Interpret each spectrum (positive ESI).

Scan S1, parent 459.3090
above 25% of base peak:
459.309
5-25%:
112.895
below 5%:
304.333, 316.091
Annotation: Tentative composition C23H48KO6+. Another ion of the same compound would help confirm this. Elutes at 6.9 min.

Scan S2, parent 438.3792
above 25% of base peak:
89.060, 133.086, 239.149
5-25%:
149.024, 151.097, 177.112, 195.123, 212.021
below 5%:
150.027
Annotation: Likely formula C23H48O6 ([M+NH4]+, ion C23H52NO6+). (p = 0.89). Elutes at 6.9 min.
Chance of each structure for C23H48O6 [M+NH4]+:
  2-[2-[2-[2-(2-tridecoxyethoxy)ethoxy]ethoxy]ethoxy]ethanol, CCCCCCCCCCCCCOCCOCCOCCOCCOCCO, p=0.13
  CCCCCCCCCCCC(C)OCCOCCOCCOCCOCCO (in silico), p=0.08
  CCCCCCCC(CCCCC)OCCOCCOCCOCCOCCO, p=0.03
  other, p=0.76
Assigned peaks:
  239.149 C10H23O6+ (loss of C13H29N)
  195.123 C8H19O5+
  151.097 C6H15O4+

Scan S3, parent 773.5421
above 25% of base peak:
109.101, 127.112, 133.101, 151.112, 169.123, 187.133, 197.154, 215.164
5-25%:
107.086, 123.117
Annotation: Fragments with one fitting formula: 169.123 C10H17O2+, 133.101 C10H13+, 123.117 C9H15+, 109.101 C8H13+, 107.086 C8H11+. Elutes at 6.9 min.

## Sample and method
Organism: Komagataella phaffii
MS platform: Q Exactive HF
Study design: Lipidomics of the yeast Komagataella phaffii was used as a benchmark material to validate lipid class quantification. Six replicate data-dependent runs were acquired with two-dimensional HILIC and reverse-phase LC-MS/MS in positive ion mode. There are no experimental groups to compare.
Sample metadata: material: yeast cells lipid extract; method: 2D HILIC-RP LC-MS/MS, positive mode, Q Exactive HF, data-dependent
Title: Komagataella phaffii lipids 2D RP HILIC
Keywords: yeast, RP, HILIC, lipids
Accession: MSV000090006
